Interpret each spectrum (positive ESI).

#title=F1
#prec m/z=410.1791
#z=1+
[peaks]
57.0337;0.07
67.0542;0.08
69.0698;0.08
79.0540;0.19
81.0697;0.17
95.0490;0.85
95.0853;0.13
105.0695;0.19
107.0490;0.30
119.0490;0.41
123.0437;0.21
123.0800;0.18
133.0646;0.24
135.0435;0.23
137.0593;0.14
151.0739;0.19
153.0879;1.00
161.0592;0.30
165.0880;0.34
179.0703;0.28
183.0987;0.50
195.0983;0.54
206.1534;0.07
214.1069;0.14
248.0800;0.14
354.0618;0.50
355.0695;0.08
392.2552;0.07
Small ions: 123.0800 C8H11O+, 123.0437 C7H7O2+, 107.0490 C7H7O+, 105.0695 C8H9+, 95.0853 C7H11+, 95.0490 C6H7O+, 81.0697 C6H9+, 79.0540 C6H7+. Eluted at 2.3 min.

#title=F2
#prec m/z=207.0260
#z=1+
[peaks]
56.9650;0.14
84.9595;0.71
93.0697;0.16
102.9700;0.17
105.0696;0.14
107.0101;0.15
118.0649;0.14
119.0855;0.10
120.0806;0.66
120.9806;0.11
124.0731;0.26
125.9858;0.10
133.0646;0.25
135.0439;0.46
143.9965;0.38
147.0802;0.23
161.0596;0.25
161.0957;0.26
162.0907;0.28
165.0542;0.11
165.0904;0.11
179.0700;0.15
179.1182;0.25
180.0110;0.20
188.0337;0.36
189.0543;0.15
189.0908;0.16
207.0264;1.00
Not annotated. Eluted at 2.3 min.

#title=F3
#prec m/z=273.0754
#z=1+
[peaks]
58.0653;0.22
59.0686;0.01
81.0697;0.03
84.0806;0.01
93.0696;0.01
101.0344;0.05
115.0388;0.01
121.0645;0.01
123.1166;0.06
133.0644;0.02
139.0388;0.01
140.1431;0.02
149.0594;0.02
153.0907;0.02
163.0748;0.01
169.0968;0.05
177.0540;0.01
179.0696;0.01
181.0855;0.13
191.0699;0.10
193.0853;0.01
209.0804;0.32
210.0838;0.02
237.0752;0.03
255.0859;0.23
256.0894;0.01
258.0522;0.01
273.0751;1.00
C15H13O5+; most likely C15H12O5 as [M+H]+. No structure assigned. Eluted at 2.5 min.

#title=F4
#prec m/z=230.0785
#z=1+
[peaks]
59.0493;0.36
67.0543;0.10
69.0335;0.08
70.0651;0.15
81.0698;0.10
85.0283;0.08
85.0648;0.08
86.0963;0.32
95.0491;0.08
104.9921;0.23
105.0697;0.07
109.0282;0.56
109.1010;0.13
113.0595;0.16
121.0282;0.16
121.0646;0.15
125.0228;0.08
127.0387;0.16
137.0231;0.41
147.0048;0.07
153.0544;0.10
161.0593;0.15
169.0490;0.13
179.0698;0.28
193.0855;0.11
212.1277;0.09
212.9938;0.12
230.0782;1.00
C11H13NNaO3+; most likely C11H13NO3 as [M+Na]+. No structure assigned. Eluted at 2.4 min.

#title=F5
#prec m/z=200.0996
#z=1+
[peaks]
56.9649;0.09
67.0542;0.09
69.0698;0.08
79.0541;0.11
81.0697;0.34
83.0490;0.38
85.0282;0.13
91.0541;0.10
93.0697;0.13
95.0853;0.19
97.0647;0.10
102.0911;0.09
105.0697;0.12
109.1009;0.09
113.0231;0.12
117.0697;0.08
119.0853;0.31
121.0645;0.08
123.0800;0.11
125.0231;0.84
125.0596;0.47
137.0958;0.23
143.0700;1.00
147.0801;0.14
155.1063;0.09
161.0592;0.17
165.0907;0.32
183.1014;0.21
Small ions: 102.0911 C5H12NO+. Eluted at 2.4 min.

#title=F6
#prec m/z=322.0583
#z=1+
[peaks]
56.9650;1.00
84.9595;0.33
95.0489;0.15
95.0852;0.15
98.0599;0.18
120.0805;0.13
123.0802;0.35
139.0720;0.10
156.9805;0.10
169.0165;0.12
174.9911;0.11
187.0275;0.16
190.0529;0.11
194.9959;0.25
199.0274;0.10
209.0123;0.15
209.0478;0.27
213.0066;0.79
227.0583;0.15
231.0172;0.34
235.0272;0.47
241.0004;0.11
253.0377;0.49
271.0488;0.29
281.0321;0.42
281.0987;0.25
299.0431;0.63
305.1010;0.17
Reads as calcium adduct ion (CaC13H16NO6+). Eluted at 2.4 min.

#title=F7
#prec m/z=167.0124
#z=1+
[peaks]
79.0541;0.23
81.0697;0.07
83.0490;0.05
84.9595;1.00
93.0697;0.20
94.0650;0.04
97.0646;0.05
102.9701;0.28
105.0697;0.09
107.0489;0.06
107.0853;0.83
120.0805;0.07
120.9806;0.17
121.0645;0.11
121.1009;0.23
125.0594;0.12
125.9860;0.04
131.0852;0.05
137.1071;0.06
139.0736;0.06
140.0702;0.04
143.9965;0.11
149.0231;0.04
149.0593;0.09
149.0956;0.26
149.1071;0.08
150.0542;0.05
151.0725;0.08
Reads as calcium adduct ion (CaC5H7N2O2+). This scan alone may not settle the call. Eluted at 2.3 min.

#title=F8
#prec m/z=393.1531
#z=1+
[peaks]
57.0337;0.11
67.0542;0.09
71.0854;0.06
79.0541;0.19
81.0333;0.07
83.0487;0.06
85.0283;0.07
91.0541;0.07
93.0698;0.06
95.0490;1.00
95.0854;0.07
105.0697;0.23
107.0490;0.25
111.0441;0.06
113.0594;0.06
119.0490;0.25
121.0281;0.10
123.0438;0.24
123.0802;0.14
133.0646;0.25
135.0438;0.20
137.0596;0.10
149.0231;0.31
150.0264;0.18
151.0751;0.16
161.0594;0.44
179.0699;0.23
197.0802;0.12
Tentative composition C20H25O8+. Eluted at 2.3 min.
Chance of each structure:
- Vermiculine, CC(=O)CC1CCC(=O)C=CC(=O)OC(CC(C)=O)CCC(=O)C=CC(=O)O1 as [M+H]+ 19%
- Diplopyrone, CC(O)C1C=CC2OC(=O)C=CC2O1 as [2M+H]+ 10%
- Diplobifuranylone D, CC(O)C1C=CC(C2C=CC(=O)O2)O1 as [2M+H]+ 3%
- not listed 68%

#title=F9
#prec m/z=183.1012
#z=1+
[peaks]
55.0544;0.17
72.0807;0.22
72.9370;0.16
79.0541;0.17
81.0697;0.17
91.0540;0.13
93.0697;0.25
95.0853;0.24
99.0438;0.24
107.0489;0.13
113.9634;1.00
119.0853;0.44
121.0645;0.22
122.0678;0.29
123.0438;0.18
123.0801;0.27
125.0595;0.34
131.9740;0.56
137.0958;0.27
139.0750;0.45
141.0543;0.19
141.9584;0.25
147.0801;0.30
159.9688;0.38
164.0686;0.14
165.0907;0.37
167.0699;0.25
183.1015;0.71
Neutral losses: H2O to 165.0907, 2 H2O to 147.0801, C2H4O2 to 123.0801, CH2O2 + H2O to 119.0853. C10H15O3+; most likely C10H14O3 as [M+H]+. No structure assigned. Eluted at 2.4 min.
Chance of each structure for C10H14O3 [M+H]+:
- Ramulosin, CC1CC2CCCC(O)=C2C(=O)O1 10%
- not listed 90%

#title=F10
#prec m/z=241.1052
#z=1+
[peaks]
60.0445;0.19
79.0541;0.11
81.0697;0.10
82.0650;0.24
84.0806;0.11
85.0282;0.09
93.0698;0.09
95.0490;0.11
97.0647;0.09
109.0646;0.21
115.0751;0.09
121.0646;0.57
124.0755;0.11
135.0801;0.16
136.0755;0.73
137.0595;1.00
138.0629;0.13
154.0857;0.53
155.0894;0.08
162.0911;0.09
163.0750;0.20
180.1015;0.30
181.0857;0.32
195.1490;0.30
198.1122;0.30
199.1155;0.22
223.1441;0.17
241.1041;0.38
Small ions: 136.0755 C8H10NO+, 135.0801 C9H11O+, 121.0646 C8H9O+, 109.0646 C7H9O+, 84.0806 C5H10N+, 82.0650 C5H8N+, 79.0541 C6H7+, 60.0445 C2H6NO+. Often a marker: 136.0755 (tyrosine immonium); isomers are possible. Eluted at 2.3 min.

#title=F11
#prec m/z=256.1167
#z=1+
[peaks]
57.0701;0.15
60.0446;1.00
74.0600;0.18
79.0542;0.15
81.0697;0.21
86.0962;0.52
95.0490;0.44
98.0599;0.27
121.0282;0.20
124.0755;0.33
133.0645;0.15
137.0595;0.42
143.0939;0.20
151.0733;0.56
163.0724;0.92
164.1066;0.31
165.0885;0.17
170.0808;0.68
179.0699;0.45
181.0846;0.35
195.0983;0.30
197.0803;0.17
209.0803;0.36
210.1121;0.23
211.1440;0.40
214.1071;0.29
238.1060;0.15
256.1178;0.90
Neutral losses: C2H2O to 214.1071, CH2O2 to 210.1121, C2H5NO2 to 181.0846, C5H8O4 to 124.0755. Tentative composition C12H18NO5+. Eluted at 2.4 min.

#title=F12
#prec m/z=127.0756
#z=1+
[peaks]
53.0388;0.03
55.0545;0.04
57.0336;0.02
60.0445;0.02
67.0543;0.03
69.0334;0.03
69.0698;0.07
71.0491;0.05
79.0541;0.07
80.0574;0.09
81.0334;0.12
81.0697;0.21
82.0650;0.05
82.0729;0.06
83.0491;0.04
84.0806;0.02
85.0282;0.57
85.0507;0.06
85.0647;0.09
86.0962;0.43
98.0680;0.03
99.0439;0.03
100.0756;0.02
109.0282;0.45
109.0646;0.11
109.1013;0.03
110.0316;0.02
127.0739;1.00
Neutral losses: H2O to 109.0646, C3H6 to 85.0282, CH2O2 to 81.0697, C2H6O to 81.0334. Small ions: 109.0646 C7H9O+, 85.0647 C5H9O+, 85.0282 C4H5O2+, 82.0650 C5H8N+, 81.0697 C6H9+, 81.0334 C5H5O+, 79.0541 C6H7+, 69.0698 C5H9+. Eluted at 2.3 min.

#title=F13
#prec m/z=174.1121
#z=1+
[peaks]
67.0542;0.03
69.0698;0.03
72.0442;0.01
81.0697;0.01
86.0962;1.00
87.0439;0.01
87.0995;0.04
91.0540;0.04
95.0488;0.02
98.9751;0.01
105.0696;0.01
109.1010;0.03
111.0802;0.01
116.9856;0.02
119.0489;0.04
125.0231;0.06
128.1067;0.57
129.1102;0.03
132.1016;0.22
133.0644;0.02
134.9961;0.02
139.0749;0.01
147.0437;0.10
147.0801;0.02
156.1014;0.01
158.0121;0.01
Neutral losses: C2H2O to 132.1016, CH2O2 to 128.1067. Tentatively N-acetyl-l-leucine, CC(=O)NC(CC(C)C)C(=O)O or a related isomer (C8H15NO3, [M+H]+). Class: Carboxylic acids and derivatives. Eluted at 2.3 min.
Chance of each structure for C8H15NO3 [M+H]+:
- N-acetyl-l-leucine, CC(=O)NC(CC(C)C)C(=O)O 63%
- N-Acetyl-allo-isoleucine, CCC(C)C(NC(C)=O)C(=O)O 6%
- N-acetyl-d-norleucine, CCCCC(NC(C)=O)C(=O)O 6%
- not listed 25%

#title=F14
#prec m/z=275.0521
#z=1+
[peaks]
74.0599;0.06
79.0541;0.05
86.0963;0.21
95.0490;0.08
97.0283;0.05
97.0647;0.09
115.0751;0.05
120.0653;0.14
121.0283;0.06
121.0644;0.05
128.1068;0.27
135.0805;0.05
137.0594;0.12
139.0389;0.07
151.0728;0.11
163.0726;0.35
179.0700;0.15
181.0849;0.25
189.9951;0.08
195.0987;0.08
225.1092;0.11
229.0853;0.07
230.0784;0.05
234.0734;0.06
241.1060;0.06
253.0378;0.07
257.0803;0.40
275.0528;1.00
Small ions: 139.0389 C7H7O3+, 135.0805 C9H11O+, 120.0653 C4H10NO3+, 97.0647 C6H9O+, 97.0283 C5H5O2+, 95.0490 C6H7O+, 79.0541 C6H7+, 74.0599 C3H8NO+. Eluted at 2.4 min.

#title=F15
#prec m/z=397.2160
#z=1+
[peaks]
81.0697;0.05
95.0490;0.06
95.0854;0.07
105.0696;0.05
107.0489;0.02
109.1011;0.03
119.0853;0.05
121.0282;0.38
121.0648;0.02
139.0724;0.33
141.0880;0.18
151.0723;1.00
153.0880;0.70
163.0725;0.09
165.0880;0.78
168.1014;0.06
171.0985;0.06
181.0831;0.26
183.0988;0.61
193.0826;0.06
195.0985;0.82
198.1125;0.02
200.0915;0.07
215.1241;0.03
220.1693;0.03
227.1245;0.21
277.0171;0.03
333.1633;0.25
Small ions: 119.0853 C9H11+, 105.0696 C8H9+, 95.0854 C7H11+, 95.0490 C6H7O+, 81.0697 C6H9+. Eluted at 2.3 min.

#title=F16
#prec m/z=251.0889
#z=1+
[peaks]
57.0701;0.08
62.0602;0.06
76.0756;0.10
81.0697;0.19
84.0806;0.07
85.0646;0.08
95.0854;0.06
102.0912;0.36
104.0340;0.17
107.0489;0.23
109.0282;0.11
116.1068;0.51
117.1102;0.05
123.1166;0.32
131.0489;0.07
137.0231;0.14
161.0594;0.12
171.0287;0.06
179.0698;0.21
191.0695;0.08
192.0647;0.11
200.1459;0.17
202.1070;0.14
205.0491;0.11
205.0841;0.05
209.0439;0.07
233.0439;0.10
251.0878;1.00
Neutral losses: CH2O2 to 205.0841. Small ions: 123.1166 C9H15+, 116.1068 C6H14NO+, 109.0282 C6H5O2+, 107.0489 C7H7O+, 104.0340 C3H6NO3+, 102.0912 C5H12NO+, 81.0697 C6H9+, 76.0756 C3H10NO+. Eluted at 2.3 min.

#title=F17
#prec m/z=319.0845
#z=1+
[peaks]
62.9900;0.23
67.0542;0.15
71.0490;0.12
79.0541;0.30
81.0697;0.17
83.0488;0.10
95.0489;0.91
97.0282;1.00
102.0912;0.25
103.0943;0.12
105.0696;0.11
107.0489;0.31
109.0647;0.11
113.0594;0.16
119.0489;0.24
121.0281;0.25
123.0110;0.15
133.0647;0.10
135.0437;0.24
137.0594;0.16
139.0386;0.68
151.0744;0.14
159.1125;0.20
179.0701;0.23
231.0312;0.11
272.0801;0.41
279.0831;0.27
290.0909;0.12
Tentative composition C13H19O7S+. Eluted at 2.3 min.

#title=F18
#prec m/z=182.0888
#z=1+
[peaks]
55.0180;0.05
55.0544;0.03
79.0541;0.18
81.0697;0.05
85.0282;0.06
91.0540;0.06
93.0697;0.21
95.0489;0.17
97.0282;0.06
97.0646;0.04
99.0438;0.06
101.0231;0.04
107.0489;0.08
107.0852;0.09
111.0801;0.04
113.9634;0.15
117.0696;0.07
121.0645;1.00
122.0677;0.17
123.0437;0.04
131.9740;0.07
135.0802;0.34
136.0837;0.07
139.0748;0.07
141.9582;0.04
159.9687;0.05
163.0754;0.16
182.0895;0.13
C10H13O3+; most likely C10H12O3 as [M+H]+. No structure assigned. What was isolated is the M+1 isotope of that ion. Eluted at 2.3 min.

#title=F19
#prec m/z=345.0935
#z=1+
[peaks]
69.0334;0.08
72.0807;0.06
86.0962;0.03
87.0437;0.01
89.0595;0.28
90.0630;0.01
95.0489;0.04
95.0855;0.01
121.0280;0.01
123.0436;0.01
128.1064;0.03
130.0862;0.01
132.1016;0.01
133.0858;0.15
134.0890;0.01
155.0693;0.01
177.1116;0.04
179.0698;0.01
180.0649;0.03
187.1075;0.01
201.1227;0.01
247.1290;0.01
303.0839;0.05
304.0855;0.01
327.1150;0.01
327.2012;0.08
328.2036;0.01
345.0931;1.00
Neutral losses: C2H2O to 303.0839. Small ions: 133.0858 C6H13O3+, 128.1064 C7H14NO+, 95.0489 C6H7O+, 89.0595 C4H9O2+, 86.0962 C5H12N+, 72.0807 C4H10N+, 69.0334 C4H5O+. Often a marker: 133.0858 (polyethylene glycol unit), 89.0595 (polyethylene glycol unit); isomers are possible. Eluted at 2.4 min.

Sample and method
Organism or sample type: Alternaria
Instrument: Q Exactive
Sample: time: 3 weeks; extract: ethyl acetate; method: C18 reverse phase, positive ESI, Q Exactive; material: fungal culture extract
Study: Chemical and Genetic Fungal Diversity
